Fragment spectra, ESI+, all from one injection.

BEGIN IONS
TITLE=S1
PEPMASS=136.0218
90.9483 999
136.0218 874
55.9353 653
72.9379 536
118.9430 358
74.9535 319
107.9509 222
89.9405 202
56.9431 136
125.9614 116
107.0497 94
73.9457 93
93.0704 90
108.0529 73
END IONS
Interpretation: Likely inorganic or metal-containing ion. tR 7.8 min.

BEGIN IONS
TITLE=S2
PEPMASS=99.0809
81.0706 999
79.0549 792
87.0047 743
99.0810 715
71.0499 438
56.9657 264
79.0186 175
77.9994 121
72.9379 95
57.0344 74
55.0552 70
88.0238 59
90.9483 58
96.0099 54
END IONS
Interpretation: Ion formula C6H11O+; adduct and structure open. tR 7.8 min.

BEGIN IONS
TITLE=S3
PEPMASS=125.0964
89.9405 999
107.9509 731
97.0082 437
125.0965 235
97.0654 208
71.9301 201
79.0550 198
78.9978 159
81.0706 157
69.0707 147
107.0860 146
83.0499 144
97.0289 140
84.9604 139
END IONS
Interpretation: Tentative composition C8H13O+. This ion alone may not settle the call. Some main peaks are unassigned, so the spectrum may be mixed. tR 7.8 min.

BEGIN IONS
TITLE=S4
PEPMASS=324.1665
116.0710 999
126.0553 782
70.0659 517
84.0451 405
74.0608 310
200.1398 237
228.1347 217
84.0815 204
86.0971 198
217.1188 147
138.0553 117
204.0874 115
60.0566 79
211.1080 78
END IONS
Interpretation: By mass alone: 116.0710 C5H10NO2+, 86.0971 C5H12N+, 84.0815 C5H10N+, 84.0451 C4H6NO+, 74.0608 C3H8NO+, 70.0659 C4H8N+. Often a marker: 86.0971 (leucine or isoleucine immonium), 84.0815 (lysine or pipecolate immonium), 84.0451 (glutamate or glutamine fragment); isomers are possible. Ranked ion formulas (unconfirmed): C13H26NO8+ (70% of fragment height). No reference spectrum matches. tR 7.8 min.

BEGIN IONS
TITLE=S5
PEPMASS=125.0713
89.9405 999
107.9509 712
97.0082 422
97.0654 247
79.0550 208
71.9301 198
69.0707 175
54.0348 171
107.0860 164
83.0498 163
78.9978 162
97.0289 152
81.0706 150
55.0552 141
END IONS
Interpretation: Tentative composition C6H9N2O+. The call may need more than this one scan. Some main peaks are unassigned, so the spectrum may be mixed. tR 7.8 min.

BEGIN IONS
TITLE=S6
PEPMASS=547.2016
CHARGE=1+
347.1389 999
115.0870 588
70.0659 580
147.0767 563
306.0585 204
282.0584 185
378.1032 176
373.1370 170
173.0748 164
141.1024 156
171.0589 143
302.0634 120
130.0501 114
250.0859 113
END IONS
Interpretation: By mass alone: 147.0767 C5H11N2O3+, 130.0501 C5H8NO3+, 115.0870 C5H11N2O+, 70.0659 C4H8N+. Often a marker: 70.0659 (proline immonium); isomers are possible. Formula: undetermined. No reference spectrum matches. tR 7.8 min.

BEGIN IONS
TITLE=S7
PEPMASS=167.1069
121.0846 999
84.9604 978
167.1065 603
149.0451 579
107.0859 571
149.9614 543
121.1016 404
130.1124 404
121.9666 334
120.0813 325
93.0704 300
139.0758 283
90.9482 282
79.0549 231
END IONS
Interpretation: Losses from the precursor: C2H4 to 139.0758, CH2O2 to 121.1016, C2H4O2 to 107.0859. By mass alone: 121.1016 C9H13+, 120.0813 C8H10N+, 107.0859 C8H11+, 93.0704 C7H9+, 79.0549 C6H7+. Often a marker: 120.0813 (phenylalanine immonium); isomers are possible. Formula: undetermined. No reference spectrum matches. tR 7.8 min.

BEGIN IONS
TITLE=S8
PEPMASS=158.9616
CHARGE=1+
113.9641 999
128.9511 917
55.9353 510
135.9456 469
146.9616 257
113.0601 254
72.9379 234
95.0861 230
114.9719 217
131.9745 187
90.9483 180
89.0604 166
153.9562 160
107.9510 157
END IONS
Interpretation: Likely inorganic or metal-containing ion. tR 7.8 min.

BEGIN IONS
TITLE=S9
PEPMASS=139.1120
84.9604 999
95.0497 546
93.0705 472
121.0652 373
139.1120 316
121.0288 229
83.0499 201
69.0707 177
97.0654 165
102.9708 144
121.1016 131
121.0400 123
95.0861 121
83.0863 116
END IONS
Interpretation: Ion formula C9H15O+; adduct and structure open. tR 7.8 min.
Peak assignments: m/z 139.1120 C9H15O+ (precursor); m/z 121.1016 C9H13+ (H2O lost); m/z 97.0654 C6H9O+ (C3H6 lost); m/z 95.0861 C7H11+ (C2H4O lost); m/z 95.0497 C6H7O+ (C3H8 lost); m/z 93.0705 C7H9+ (C2H6O lost); m/z 83.0863 C6H11+ (C3H4O lost); m/z 83.0499 C5H7O+ (C4H8 lost); m/z 69.0707 C5H9+ (C4H6O lost)

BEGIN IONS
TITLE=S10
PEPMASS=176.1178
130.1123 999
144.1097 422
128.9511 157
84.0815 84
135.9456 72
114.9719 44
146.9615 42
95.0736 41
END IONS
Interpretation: Losses from the precursor: CH2O2 to 130.1123. By mass alone: 84.0815 C5H10N+. Formula: undetermined. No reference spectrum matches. tR 7.8 min.

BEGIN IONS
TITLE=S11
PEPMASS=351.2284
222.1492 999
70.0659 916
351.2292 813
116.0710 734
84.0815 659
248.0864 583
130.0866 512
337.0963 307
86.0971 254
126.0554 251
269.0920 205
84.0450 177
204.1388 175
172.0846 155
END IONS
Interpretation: Ion C19H31N2O4+, likely [M+H]+ of C19H30N2O4; structure open. tR 7.9 min.
Peak assignments: m/z 351.2292 C19H31N2O4+ (precursor); m/z 222.1492 C13H20NO2+; m/z 204.1388 C13H18NO+; m/z 130.0866 C6H12NO2+; m/z 126.0554 C6H8NO2+; m/z 116.0710 C5H10NO2+; m/z 86.0971 C5H12N+; m/z 84.0815 C5H10N+; m/z 84.0450 C4H6NO+; m/z 70.0659 C4H8N+

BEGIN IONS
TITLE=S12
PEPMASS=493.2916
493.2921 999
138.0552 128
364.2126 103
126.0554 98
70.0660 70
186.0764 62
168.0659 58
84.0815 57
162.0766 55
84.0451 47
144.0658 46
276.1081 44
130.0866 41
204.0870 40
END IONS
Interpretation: Ranked ion formulas (unconfirmed): C26H41N2O7+ (96% of fragment height). Top candidate: [M+H]+ of C26H40N2O7. Under C26H41N2O7+: peaks explained: 364.2126 C20H30NO5+, 276.1081 C11H18NO7+, 204.0870 C8H14NO5+, 186.0764 C8H12NO4+, 168.0659 C8H10NO3+, 162.0766 C6H12NO4+, 144.0658 C6H10NO3+, 138.0552 C7H8NO2+, 130.0866 C6H12NO2+, 126.0554 C6H8NO2+, 84.0815 C5H10N+, 84.0451 C4H6NO+, 70.0660 C4H8N+. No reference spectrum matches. tR 7.9 min.

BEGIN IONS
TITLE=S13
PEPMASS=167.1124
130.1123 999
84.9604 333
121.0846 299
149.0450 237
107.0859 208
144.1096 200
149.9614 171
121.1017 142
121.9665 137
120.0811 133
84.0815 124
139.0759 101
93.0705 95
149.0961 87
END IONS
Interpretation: Formula: undetermined. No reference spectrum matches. tR 7.9 min.

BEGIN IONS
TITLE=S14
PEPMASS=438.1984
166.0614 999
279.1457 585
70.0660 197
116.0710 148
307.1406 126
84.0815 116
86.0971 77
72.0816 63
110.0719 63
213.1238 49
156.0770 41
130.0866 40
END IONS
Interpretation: By mass alone: 116.0710 C5H10NO2+, 86.0971 C5H12N+, 84.0815 C5H10N+, 72.0816 C4H10N+, 70.0660 C4H8N+. Often a marker: 70.0660 (proline immonium); isomers are possible. Formula: undetermined. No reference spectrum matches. tR 7.9 min.

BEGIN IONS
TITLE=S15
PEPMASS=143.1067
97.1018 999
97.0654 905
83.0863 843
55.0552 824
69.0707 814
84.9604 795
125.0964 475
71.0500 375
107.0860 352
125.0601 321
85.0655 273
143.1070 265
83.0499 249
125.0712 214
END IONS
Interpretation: Ion C8H15O2+, likely [M+H]+ of C8H14O2; structure open. tR 7.9 min.
Peak assignments: m/z 143.1070 C8H15O2+ (precursor); m/z 125.0964 C8H13O+ (H2O lost); m/z 107.0860 C8H11+ (2 H2O lost); m/z 97.1018 C7H13+ (CH2O2 lost); m/z 97.0654 C6H9O+ (C2H6O lost); m/z 85.0655 C5H9O+ (C3H6O lost); m/z 83.0863 C6H11+ (C2H4O2 lost); m/z 83.0499 C5H7O+ (C3H8O lost); m/z 71.0500 C4H7O+ (C4H8O lost); m/z 69.0707 C5H9+ (C3H6O2 lost); m/z 55.0552 C4H7+ (C4H8O2 lost)

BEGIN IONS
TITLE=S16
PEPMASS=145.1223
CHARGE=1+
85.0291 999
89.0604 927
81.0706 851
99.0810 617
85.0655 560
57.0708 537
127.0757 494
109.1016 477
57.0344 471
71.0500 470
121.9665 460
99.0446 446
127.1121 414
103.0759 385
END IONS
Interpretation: Ion C8H17O2+, likely [M+H]+ of C8H16O2; structure open. tR 7.9 min.
Peak assignments: m/z 127.1121 C8H15O+ (H2O lost); m/z 109.1016 C8H13+ (2 H2O lost); m/z 103.0759 C5H11O2+ (C3H6 lost); m/z 99.0810 C6H11O+ (C2H6O lost); m/z 85.0655 C5H9O+ (C3H8O lost); m/z 81.0706 C6H9+ (C2H8O2 lost); m/z 71.0500 C4H7O+ (C4H10O lost); m/z 57.0708 C4H9+ (C4H8O2 lost); m/z 57.0344 C3H5O+ (C5H12O lost)
Candidates for C8H16O2 [M+H]+, with the chance of each: 0.25 octanoate, CCCCCCCC(=O)O; 0.05 5-Methylheptanoic acid, CCC(C)CCCC(=O)O; 0.70 other

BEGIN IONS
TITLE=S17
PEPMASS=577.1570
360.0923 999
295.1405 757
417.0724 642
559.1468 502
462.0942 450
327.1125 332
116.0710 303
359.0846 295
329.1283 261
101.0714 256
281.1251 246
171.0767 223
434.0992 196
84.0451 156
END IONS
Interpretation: Losses from the precursor: H2O to 559.1468. By mass alone: 171.0767 C7H11N2O3+, 116.0710 C5H10NO2+, 101.0714 C4H9N2O+, 84.0451 C4H6NO+. Often a marker: 84.0451 (glutamate or glutamine fragment); isomers are possible. Ranked ion formulas (unconfirmed): C28H25N4O10+ (100% of fragment height). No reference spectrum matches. tR 7.9 min.

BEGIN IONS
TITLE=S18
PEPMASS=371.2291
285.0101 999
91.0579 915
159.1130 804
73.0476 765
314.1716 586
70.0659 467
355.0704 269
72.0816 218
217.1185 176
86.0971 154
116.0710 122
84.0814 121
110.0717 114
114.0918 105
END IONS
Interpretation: By mass alone: 116.0710 C5H10NO2+, 114.0918 C6H12NO+, 110.0717 C5H8N3+, 86.0971 C5H12N+, 84.0814 C5H10N+, 72.0816 C4H10N+, 70.0659 C4H8N+. Often a marker: 86.0971 (leucine or isoleucine immonium), 70.0659 (proline immonium); isomers are possible. Formula: undetermined. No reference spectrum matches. tR 7.9 min.

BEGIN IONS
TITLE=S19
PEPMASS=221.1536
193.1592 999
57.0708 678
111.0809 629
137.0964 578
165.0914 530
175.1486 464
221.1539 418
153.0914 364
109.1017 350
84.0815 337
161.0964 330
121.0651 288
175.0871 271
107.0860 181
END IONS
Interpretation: Possibly a dimer of the ion at 111.0809. Losses from the precursor: CO to 193.1592, CH2O2 to 175.1486, C4H8 to 165.0914, C5H8 to 153.0914. By mass alone: 111.0809 C7H11O+, 109.1017 C8H13+, 107.0860 C8H11+, 84.0815 C5H10N+, 57.0708 C4H9+. Often a marker: 84.0815 (lysine or pipecolate immonium); isomers are possible. Formula: undetermined. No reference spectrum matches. tR 7.9 min.

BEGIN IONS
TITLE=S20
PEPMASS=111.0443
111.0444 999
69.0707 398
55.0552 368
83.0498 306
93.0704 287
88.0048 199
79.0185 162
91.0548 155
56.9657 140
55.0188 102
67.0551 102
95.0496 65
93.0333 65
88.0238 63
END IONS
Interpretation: Ion C6H7O2+, likely [M+H]+ of C6H6O2; structure open. tR 7.9 min.

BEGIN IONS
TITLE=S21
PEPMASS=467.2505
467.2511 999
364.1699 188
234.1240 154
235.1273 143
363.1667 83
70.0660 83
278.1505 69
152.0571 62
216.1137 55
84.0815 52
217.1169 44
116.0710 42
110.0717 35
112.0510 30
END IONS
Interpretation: Ion C22H35N4O7+, likely [M+H]+ of C22H34N4O7; structure open. This scan alone may not settle the call. tR 7.9 min.
Peak assignments: m/z 467.2511 C22H35N4O7+ (precursor); m/z 363.1667 C17H23N4O5+; m/z 278.1505 C14H20N3O3+; m/z 234.1240 C12H16N3O2+; m/z 216.1137 C12H14N3O+; m/z 116.0710 C5H10NO2+; m/z 112.0510 C4H6N3O+; m/z 110.0717 C5H8N3+; m/z 84.0815 C5H10N+; m/z 70.0660 C4H8N+

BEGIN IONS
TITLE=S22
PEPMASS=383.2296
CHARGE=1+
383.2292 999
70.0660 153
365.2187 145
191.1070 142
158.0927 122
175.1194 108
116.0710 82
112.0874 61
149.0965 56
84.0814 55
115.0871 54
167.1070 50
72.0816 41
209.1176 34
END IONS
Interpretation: Ion C18H31N4O5+, likely [M+H]+ of C18H30N4O5; structure open. This scan alone may not settle the call. tR 8.0 min.
Peak assignments: m/z 383.2292 C18H31N4O5+ (precursor); m/z 365.2187 C18H29N4O4+ (H2O lost); m/z 209.1176 C12H17O3+; m/z 191.1070 C12H15O2+; m/z 175.1194 C6H15N4O2+; m/z 167.1070 C10H15O2+; m/z 158.0927 C6H12N3O2+; m/z 149.0965 C10H13O+; m/z 116.0710 C5H10NO2+; m/z 115.0871 C5H11N2O+; m/z 112.0874 C5H10N3+; m/z 84.0814 C5H10N+; m/z 72.0816 C4H10N+; m/z 70.0660 C4H8N+

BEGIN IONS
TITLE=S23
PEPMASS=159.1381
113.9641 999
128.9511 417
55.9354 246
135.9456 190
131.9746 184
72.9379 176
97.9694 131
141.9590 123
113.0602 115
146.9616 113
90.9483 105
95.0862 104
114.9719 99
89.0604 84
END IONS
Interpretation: Ion C9H19O2+, likely [M+H]+ of C9H18O2; structure open. Some main peaks are unassigned, so the spectrum may be mixed. tR 8.0 min.

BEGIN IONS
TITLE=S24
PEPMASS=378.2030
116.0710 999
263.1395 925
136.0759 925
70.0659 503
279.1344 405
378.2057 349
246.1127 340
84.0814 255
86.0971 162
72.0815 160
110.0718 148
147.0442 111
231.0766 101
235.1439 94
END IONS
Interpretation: Tentatively Val-Tyr-Pro, CC(C)C(N)C(=O)NC(Cc1ccc(O)cc1)C(=O)N1CCCC1C(=O)O or a related isomer (C19H27N3O5, [M+H]+). Class: Carboxylic acids and derivatives. tR 8.0 min.
Peak assignments: m/z 378.2057 C19H28N3O5+ (precursor); m/z 279.1344 C14H19N2O4+ (C5H9NO lost); m/z 263.1395 C14H19N2O3+; m/z 246.1127 C14H16NO3+; m/z 235.1439 C13H19N2O2+; m/z 231.0766 C12H11N2O3+; m/z 147.0442 C9H7O2+; m/z 136.0759 C8H10NO+; m/z 116.0710 C5H10NO2+; m/z 110.0718 C5H8N3+; m/z 86.0971 C5H12N+; m/z 84.0814 C5H10N+; m/z 72.0815 C4H10N+; m/z 70.0659 C4H8N+
Candidates for C19H27N3O5 [M+H]+, with the chance of each: 0.08 Val-Tyr-Pro, CC(C)C(N)C(=O)NC(Cc1ccc(O)cc1)C(=O)N1CCCC1C(=O)O; 0.07 Tyr-Val-Pro, CC(C)C(NC(=O)C(N)Cc1ccc(O)cc1)C(=O)N1CCCC1C(=O)O; 0.85 other

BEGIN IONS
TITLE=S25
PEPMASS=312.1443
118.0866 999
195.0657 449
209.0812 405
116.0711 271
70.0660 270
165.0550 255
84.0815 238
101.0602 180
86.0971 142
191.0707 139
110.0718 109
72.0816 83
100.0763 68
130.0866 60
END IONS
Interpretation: Tentative composition C15H22NO6+. tR 8.0 min.
Peak assignments: m/z 209.0812 C11H13O4+; m/z 195.0657 C10H11O4+; m/z 191.0707 C11H11O3+; m/z 165.0550 C9H9O3+; m/z 130.0866 C6H12NO2+; m/z 118.0866 C5H12NO2+; m/z 116.0711 C5H10NO2+; m/z 101.0602 C5H9O2+; m/z 100.0763 C5H10NO+; m/z 86.0971 C5H12N+; m/z 84.0815 C5H10N+; m/z 72.0816 C4H10N+; m/z 70.0660 C4H8N+

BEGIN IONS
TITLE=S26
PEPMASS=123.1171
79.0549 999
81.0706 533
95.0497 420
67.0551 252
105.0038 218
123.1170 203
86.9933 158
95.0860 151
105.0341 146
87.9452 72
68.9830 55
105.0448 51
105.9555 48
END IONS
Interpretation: Ion formula C9H15+; adduct and structure open. This scan alone may not settle the call. tR 8.0 min.
Peak assignments: m/z 123.1170 C9H15+ (precursor); m/z 95.0860 C7H11+ (C2H4 lost); m/z 81.0706 C6H9+ (C3H6 lost); m/z 79.0549 C6H7+ (C3H8 lost); m/z 67.0551 C5H7+ (C4H8 lost)

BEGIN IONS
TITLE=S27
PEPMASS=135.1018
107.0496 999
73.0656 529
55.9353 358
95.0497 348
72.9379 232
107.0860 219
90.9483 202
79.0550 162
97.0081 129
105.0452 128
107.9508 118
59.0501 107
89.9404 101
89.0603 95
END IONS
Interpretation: Ion C6H15O3+, likely [M+H]+ of C6H14O3; structure open. Some main peaks are unassigned, so the spectrum may be mixed. tR 8.0 min.

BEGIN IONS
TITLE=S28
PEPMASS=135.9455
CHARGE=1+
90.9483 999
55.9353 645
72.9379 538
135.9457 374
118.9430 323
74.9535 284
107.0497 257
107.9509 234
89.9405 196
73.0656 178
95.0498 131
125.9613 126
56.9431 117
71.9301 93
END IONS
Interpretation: Likely inorganic or metal-containing ion. tR 8.0 min.

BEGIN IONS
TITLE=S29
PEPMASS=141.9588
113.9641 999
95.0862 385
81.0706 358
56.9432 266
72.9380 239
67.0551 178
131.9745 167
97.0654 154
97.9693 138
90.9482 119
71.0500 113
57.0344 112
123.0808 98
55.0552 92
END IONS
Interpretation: Reads as iron adduct ion (FeC3H4NO2+). tR 8.0 min.

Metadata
Organism or sample type: Mus musculus
Mass spectrometer: Q-Exactive
Preparation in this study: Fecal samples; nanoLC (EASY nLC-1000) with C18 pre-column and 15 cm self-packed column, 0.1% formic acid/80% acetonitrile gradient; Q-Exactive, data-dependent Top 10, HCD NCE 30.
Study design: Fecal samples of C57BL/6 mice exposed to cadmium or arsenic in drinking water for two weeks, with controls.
Time: 2 weeks exposure
Material: feces
Medium: drinking water
Method: nanoLC Q-Exactive positive DDA
Strain: C57BL/6
Dataset: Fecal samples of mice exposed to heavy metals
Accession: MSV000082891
